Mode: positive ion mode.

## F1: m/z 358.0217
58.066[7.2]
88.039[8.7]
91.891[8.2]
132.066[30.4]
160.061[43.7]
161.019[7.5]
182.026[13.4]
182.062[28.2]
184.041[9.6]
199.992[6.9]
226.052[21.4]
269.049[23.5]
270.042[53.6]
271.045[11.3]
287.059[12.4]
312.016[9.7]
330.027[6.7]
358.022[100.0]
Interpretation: Losses from the precursor: CO to 330.027, CH2O2 to 312.016. Fragments with one fitting formula: 132.066 C5H10NO3+, 88.039 C3H6NO2+, 58.066 C3H8N+. No confident formula. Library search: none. Retention 80 s.

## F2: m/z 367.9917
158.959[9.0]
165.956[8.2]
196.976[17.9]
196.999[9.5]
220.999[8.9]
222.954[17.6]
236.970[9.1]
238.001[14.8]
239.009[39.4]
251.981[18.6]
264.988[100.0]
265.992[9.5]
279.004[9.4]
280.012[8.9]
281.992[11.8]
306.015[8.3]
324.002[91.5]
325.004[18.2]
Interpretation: Reads as metal adduct ion. Retention 80 s.

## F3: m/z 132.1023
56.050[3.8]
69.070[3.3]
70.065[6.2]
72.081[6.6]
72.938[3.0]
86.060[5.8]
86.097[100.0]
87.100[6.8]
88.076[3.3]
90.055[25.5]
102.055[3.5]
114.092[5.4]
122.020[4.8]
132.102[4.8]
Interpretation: Tentatively Leucine, CC(C)CC(N)C(=O)O or a related isomer (C6H13NO2, [M+H]+). Class: Carboxylic acids and derivatives. Retention 82 s.
Peaks:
- 70.065 C4H8N+ (loss of C2H6O2)
- 72.081 C4H10N+ (loss of C2H4O2)
- 86.060 C4H8NO+ (loss of C2H6O)
- 86.097 C5H12N+ (loss of CH2O2)
- 90.055 C3H8NO2+ (loss of C3H6)
- 114.092 C6H12NO+ (loss of H2O)
- 132.102 C6H14NO2+ precursor
Possible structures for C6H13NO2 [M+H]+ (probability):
- 54% Leucine, CC(C)CC(N)C(=O)O
- 6% Isoleucine, CCC(C)C(N)C(=O)O
- 40% other

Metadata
Organism or sample type: Rattus norvegicus
MS platform: Q Exactive
This injection: sex: male
Dataset: Nicotine Feeding Response Metabolomics
